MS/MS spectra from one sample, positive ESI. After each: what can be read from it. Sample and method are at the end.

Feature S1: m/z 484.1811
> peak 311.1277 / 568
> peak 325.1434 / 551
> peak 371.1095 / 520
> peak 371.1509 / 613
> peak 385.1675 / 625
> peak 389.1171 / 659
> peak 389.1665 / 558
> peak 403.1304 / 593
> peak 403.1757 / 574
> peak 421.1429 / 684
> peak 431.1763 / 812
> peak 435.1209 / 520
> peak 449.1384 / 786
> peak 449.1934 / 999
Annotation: Main product ions: 325.1434 C20H21O4+, 311.1277 C19H19O4+. Ion formula probably C22H30NO11+. Eluted at 5.4 min.

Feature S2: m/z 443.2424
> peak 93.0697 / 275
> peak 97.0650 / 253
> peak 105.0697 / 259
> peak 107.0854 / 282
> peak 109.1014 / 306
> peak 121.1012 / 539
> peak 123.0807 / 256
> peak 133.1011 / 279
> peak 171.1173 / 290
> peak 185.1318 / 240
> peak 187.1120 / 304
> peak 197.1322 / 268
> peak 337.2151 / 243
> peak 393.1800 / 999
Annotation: The ion is C26H35O6+. This scan alone may not settle the call. (p = 0.91). Eluted at 10.2 min.

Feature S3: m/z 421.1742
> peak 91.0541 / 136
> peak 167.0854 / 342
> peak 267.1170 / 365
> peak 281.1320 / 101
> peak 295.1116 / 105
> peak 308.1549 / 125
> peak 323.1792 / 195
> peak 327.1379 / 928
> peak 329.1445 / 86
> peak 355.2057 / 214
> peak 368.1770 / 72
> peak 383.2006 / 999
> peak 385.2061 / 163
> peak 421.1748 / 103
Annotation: Small ions: 91.0541 C7H7+. Eluted at 10.7 min.

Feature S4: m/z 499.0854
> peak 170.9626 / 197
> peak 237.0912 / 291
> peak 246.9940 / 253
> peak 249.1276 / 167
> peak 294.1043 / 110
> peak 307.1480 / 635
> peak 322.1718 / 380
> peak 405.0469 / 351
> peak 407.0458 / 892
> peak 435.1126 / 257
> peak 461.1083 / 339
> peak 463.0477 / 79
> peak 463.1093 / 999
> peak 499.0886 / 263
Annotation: Neutral losses: HCl to 463.1093. Eluted at 10.9 min.

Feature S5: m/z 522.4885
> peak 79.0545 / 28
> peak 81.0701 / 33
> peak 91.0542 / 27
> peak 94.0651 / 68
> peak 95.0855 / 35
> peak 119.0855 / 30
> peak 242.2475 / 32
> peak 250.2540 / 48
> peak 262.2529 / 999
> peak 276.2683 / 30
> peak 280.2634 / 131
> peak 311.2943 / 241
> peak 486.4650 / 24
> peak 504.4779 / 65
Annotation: Tentatively the lipid Cer 33:2;O2 (C33H63NO3, [M+H]+). (p = 0.67). Eluted at 11.9 min.

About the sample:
Source given for the study: environmental samples
MS platform: Q Exactive
Material: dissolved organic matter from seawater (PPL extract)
Extract: solid phase extraction (PPL), methanol
Method: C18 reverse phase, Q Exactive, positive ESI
Data set: Lab ETNP 2017 and 2018
Tags: DOM, marine metabolomes
